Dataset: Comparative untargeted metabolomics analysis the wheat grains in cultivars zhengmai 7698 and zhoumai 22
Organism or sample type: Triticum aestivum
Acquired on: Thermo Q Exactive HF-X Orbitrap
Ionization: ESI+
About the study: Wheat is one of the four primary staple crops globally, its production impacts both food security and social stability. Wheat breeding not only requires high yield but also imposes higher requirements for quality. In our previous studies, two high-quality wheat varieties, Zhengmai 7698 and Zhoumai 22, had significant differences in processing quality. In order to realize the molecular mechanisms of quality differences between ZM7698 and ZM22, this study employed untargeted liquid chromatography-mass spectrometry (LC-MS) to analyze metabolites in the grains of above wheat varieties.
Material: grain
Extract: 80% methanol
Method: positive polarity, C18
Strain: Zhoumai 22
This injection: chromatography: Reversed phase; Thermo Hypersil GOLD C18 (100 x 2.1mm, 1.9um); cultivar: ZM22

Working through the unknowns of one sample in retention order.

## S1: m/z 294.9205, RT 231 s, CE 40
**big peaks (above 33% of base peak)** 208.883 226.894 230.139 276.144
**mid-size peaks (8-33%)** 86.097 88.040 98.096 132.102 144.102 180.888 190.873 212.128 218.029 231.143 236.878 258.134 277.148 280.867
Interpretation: Reads as inorganic or metal-containing ion. This scan alone may not settle the call. The spectrum may be mixed.

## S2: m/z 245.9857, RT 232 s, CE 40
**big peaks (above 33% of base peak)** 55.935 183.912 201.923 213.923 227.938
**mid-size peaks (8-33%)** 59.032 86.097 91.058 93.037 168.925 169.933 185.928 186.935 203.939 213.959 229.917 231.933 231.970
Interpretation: Reads as inorganic or metal-containing ion. The spectrum may be mixed.

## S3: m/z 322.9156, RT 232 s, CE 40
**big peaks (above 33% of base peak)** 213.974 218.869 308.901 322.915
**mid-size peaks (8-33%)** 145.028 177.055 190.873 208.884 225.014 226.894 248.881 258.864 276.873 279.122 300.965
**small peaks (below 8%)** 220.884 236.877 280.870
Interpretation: Reads as inorganic or metal-containing ion. The spectrum may be mixed.

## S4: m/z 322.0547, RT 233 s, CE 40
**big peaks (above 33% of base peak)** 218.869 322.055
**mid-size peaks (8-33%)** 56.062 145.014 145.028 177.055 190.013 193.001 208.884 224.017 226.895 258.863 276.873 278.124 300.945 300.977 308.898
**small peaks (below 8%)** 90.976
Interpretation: The ion is C10H13KN5O5+. Another ion of the same compound would help confirm this.

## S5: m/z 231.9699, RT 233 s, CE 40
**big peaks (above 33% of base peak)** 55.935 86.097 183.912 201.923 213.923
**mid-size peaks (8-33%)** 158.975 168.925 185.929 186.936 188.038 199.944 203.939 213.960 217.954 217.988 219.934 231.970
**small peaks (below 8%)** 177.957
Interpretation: Reads as inorganic or metal-containing ion. The spectrum may be mixed.

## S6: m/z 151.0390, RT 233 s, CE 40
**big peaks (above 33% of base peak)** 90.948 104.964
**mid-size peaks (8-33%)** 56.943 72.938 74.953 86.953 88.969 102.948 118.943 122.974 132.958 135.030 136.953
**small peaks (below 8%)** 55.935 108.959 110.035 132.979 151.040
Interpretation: The ion is C8H7O3+. May be an in-source fragment. Much of the strong signal is not assigned to this ion. The spectrum may be mixed.

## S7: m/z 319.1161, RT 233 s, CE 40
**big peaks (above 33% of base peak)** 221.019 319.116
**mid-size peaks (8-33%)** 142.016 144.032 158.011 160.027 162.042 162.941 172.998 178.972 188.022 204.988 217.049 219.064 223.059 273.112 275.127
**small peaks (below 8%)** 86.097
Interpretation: Losses from the precursor: CO2 to 275.127, CH2O2 to 273.112. Fragments with one fitting formula: 86.097 C5H12N+.

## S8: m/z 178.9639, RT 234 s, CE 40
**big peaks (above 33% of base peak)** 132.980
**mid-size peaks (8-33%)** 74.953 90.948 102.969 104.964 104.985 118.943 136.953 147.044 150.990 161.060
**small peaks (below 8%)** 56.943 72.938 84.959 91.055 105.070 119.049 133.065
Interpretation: Reads as inorganic or metal-containing ion. The spectrum may be mixed.
